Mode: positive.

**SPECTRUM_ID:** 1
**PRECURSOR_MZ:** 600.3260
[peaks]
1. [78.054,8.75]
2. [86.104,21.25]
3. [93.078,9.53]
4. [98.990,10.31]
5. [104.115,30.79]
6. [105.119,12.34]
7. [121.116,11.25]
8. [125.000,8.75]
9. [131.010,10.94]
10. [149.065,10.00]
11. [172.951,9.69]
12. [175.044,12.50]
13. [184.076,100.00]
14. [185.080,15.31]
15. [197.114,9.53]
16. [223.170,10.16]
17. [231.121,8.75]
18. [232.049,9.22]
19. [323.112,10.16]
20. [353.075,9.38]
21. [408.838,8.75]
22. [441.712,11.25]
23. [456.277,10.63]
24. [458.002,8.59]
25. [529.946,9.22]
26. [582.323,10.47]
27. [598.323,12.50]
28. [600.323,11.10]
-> Ion formula probably C30H51NO9P+. A better scan would help confirm this. RT 5.4 min.

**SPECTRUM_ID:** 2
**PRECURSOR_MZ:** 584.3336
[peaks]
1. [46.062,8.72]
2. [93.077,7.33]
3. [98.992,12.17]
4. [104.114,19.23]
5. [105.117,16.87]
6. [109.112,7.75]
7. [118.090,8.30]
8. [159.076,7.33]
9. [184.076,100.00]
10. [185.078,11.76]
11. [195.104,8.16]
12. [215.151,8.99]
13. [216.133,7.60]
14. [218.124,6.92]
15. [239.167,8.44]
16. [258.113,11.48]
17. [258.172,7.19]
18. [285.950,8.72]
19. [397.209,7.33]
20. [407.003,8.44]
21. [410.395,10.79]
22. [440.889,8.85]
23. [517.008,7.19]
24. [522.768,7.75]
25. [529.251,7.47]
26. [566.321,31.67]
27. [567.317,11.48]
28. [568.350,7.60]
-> Ion formula probably C30H51NO8P+. (p = 0.82). RT 5.6 min.
Peak formulas, by exact mass: 258.113 C15H16NO3+ | 566.321 C30H49NO7P+ (H2O lost)

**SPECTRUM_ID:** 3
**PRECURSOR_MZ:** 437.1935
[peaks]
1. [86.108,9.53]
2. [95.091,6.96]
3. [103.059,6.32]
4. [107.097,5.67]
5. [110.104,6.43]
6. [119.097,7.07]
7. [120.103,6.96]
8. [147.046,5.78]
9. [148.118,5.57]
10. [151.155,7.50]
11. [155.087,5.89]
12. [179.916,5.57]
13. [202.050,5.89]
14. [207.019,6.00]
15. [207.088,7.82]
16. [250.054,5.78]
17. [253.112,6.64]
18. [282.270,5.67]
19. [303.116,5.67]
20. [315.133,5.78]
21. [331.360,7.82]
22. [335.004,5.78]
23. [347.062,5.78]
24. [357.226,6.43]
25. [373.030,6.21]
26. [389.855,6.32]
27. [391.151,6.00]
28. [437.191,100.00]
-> Ion formula probably C24H30NaO6+. A better scan would help confirm this. RT 6.2 min.

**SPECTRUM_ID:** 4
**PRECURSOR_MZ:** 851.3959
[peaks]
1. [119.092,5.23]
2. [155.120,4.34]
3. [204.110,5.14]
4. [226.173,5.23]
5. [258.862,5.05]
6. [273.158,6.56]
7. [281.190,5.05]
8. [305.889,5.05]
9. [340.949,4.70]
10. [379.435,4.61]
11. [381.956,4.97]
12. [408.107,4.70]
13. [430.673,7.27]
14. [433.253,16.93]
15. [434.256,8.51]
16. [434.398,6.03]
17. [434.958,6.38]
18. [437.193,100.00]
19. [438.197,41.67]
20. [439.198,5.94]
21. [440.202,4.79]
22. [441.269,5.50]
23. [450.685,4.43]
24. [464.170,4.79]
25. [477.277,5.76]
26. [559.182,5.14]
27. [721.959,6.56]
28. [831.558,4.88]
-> Ion formula probably C48H60NaO12+. A better scan would help confirm this. (p = 0.77). RT 6.2 min.
Peak formulas, by exact mass: 281.190 C20H25O+ | 441.269 C20H41O10+

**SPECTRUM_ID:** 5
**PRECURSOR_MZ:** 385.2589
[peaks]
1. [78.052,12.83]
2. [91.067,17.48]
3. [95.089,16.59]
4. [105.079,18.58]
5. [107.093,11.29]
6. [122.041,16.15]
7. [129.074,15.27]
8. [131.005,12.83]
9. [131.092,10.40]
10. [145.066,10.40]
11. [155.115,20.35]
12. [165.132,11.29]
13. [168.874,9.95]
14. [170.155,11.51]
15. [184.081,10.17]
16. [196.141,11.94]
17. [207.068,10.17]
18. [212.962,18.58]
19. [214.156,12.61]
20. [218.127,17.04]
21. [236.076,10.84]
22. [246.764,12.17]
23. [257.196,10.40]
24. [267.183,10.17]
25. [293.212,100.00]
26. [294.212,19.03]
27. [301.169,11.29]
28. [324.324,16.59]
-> Ion formula probably C21H37O6+. Some main peaks are unassigned, so the spectrum may be mixed. RT 6.3 min.

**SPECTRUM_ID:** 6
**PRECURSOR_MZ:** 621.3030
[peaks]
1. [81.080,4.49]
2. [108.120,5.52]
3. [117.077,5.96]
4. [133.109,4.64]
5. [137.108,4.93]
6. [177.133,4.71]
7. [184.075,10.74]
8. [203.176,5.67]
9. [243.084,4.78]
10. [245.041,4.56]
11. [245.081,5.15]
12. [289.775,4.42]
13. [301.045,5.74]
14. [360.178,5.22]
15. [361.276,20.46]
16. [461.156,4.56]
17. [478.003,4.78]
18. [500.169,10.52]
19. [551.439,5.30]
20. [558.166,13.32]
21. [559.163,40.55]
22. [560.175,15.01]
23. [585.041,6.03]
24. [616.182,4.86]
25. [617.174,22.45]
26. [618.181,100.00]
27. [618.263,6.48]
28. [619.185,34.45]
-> Ion formula probably C34H46NaO9+. A better scan would help confirm this. Some main peaks are unassigned, so the spectrum may be mixed. RT 6.4 min.

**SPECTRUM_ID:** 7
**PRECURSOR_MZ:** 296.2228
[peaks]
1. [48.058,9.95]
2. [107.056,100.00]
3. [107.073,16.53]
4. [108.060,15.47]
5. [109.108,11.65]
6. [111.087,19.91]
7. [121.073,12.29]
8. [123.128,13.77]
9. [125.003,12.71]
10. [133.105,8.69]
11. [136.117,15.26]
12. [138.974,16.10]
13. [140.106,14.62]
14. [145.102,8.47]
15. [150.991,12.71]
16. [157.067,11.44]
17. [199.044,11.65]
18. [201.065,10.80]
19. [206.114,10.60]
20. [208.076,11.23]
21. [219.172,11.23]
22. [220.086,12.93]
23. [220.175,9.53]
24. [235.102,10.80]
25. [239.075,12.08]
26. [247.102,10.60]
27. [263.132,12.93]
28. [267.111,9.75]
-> Ion formula probably C17H30NO3+. A better scan would help confirm this. Some main peaks are unassigned, so the spectrum may be mixed. RT 6.6 min.

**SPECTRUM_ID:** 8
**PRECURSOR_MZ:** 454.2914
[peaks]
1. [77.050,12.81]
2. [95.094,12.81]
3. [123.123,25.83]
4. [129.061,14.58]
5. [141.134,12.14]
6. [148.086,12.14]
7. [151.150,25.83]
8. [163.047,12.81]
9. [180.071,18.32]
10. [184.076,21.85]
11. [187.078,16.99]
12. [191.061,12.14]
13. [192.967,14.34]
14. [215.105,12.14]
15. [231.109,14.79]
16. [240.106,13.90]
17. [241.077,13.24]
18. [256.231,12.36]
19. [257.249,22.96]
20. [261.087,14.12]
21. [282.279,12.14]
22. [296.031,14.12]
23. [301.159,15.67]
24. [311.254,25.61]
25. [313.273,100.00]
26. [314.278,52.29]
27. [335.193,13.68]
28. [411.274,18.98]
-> Ion formula probably C21H45NO7P+. RT 6.7 min.

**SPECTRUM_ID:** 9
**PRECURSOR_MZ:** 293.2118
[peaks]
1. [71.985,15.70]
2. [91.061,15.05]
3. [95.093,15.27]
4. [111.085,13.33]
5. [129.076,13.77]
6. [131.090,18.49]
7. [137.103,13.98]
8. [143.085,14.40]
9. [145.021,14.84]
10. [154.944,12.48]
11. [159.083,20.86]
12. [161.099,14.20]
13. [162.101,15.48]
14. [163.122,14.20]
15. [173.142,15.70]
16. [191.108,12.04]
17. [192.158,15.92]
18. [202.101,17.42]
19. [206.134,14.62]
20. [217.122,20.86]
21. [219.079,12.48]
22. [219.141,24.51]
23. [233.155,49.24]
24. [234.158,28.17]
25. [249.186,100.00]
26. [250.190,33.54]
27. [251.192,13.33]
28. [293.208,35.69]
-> Ion formula probably C18H29O3+. A better scan would help confirm this. Some main peaks are unassigned, so the spectrum may be mixed. RT 6.7 min.

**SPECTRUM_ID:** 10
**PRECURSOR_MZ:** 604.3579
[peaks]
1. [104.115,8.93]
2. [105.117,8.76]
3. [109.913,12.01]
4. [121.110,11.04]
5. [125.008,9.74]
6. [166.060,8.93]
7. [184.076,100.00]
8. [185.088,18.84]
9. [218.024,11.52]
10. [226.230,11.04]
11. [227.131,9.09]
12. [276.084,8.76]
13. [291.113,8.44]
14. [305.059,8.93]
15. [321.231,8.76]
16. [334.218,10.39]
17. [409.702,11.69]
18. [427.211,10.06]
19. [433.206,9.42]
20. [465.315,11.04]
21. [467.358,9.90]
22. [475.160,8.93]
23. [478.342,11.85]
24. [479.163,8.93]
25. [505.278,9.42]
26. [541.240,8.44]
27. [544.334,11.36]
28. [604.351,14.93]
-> Ion formula probably C30H55NO9P+. A better scan would help confirm this. (p = 0.74). RT 6.9 min.
Peak formulas, by exact mass: 125.008 C2H5O6+ | 276.084 C7H19NO8P+ | 427.211 C18H36O9P+ | 465.315 C27H46O4P+

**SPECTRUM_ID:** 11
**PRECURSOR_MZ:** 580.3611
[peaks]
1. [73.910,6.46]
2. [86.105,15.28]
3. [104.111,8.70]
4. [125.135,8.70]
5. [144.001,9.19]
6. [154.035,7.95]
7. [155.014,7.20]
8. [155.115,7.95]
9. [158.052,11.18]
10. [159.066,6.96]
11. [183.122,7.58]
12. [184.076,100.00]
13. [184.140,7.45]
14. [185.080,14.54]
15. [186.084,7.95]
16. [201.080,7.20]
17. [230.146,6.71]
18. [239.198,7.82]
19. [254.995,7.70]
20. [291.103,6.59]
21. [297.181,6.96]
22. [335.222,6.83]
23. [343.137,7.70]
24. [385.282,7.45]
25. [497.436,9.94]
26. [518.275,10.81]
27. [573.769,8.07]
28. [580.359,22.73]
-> Ion formula probably C28H55NO9P+. (p = 0.81). RT 6.9 min.
Peak formulas, by exact mass: 154.035 C3H8NO6+ | 159.066 C7H11O4+ | 297.181 C13H30O5P+ | 580.359 C28H55NO9P+ precursor

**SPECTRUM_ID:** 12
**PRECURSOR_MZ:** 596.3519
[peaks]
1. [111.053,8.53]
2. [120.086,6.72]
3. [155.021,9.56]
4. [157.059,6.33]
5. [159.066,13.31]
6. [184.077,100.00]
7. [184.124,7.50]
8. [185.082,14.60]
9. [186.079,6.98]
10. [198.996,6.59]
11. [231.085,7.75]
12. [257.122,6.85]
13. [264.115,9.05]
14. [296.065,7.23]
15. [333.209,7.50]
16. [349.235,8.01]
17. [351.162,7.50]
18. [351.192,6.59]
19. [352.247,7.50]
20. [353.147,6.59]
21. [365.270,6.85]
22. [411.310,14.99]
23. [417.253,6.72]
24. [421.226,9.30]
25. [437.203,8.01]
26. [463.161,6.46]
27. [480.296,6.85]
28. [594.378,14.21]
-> Ion formula probably C28H55NO10P+. A better scan would help confirm this. (p = 0.69). RT 7.1 min.
Peak formulas, by exact mass: 159.066 C7H11O4+ | 351.192 C16H32O6P+ | 352.247 C20H34NO4+ | 365.270 C22H37O4+ | 411.310 C24H43O5+ | 417.253 C25H38O3P+ | 480.296 C26H42NO7+

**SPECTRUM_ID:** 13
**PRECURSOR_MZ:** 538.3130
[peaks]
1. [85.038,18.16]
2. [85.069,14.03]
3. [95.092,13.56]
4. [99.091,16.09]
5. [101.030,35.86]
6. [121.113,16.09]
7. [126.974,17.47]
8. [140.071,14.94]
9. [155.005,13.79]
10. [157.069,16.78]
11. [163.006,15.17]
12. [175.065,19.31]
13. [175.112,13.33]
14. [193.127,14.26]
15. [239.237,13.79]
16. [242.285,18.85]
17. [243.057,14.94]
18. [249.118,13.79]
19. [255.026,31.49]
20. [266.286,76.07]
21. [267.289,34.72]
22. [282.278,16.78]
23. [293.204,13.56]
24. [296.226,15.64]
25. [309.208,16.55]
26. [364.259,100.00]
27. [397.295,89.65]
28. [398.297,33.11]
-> Ion formula probably C25H49NO9P+. RT 7.1 min.

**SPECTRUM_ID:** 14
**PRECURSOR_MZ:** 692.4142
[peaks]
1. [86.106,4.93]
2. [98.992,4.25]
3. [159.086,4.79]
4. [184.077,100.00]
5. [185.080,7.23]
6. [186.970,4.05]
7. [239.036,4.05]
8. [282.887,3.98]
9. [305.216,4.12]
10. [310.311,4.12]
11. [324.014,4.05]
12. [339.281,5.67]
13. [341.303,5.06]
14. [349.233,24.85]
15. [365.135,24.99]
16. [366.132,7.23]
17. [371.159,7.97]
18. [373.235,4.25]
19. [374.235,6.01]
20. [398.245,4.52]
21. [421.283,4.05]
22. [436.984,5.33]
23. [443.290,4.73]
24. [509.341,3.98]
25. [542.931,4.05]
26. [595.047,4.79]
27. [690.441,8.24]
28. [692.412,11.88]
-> A weak lead: PC 26:3;O3, C34H62NO11P, [M+H]+. (p = 0.60). RT 7.3 min.
Peak formulas, by exact mass: 310.311 C20H40NO+ | 341.303 C21H41O3+ | 365.135 C15H26O8P+ | 373.235 C16H38O7P+ | 398.245 C21H37NO4P+ | 443.290 C24H44O5P+ | 692.412 C34H63NO11P+ precursor

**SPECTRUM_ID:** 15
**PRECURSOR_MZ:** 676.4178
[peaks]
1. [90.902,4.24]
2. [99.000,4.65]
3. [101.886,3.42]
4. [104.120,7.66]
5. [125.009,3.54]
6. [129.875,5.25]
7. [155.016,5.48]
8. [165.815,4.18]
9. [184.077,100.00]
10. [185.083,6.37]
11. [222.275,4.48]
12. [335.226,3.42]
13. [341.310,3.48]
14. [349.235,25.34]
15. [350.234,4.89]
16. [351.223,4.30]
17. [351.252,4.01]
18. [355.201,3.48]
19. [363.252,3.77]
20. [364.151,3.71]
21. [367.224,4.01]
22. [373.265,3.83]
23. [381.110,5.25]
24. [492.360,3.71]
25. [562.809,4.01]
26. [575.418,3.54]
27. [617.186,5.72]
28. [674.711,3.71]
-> Ion formula probably C34H63NO10P+. RT 7.3 min.

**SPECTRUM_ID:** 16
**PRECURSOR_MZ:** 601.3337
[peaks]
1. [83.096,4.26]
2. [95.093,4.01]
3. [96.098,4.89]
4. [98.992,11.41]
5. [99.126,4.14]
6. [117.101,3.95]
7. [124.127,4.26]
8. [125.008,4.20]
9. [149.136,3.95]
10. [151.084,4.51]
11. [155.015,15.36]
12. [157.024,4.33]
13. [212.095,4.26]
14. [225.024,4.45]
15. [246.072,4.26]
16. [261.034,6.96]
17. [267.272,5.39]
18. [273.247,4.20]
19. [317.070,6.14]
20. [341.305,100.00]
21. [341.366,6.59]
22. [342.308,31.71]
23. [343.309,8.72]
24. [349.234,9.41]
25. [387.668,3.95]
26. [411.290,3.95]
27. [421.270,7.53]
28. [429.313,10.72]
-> Likely the lipid LPI 18:0 (C27H53O12P, [M+H]+). (p = 0.75). RT 7.3 min.
Peak formulas, by exact mass: 125.008 C2H5O6+ | 225.024 C6H9O9+ | 341.305 C21H41O3+ | 421.270 C21H42O6P+ | 429.313 C24H46O4P+

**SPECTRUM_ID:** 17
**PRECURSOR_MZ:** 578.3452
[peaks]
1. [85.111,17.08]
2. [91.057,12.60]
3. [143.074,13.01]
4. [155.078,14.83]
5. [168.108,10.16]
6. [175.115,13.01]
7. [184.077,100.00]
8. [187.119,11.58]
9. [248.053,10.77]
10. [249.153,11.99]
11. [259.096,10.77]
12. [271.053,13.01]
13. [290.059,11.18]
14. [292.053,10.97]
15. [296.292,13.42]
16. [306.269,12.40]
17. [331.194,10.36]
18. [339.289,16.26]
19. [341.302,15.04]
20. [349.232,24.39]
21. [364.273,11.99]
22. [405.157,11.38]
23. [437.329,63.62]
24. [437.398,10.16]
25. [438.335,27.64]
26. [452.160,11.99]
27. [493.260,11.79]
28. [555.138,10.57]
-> Ion formula probably C28H53NO9P+. A better scan would help confirm this. RT 7.4 min.

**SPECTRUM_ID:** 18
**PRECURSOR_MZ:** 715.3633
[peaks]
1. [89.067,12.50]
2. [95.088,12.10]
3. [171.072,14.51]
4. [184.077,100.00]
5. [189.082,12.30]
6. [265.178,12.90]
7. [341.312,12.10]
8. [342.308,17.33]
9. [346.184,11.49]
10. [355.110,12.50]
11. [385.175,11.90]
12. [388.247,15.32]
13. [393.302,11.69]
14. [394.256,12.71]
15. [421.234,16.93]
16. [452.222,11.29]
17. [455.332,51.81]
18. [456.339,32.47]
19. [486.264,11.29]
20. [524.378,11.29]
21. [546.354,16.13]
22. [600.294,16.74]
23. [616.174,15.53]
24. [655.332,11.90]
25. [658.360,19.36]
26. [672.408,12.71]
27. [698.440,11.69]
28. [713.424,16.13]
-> Not annotated. RT 7.6 min.

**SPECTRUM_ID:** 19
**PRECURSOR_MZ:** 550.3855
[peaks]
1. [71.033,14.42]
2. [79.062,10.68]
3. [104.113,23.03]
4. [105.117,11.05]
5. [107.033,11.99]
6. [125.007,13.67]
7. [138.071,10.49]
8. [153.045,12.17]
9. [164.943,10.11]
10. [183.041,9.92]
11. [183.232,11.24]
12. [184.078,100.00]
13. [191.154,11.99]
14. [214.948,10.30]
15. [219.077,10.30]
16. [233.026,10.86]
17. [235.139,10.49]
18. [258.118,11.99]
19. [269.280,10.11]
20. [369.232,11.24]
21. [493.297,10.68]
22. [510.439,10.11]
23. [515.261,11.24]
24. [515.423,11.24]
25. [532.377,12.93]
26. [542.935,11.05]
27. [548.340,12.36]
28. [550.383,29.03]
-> The ion is C28H57NO7P+. Some main peaks are unassigned, so the spectrum may be mixed. RT 7.6 min.

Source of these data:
Species: Mus musculus
Instrument: maXis
Study design: Metabolomes of organs from germ-free and specific pathogen free female mice were profiled to see how the microbiota shapes the chemistry of many body sites. Tissues were extracted with ethanol-water or methanol-water, with blanks and pooled mixes included.
Genotype: specific pathogen free
Extract: ethanol-water (9:1)
Sex: female
Method: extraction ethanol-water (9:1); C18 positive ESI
Health: healthy
Title: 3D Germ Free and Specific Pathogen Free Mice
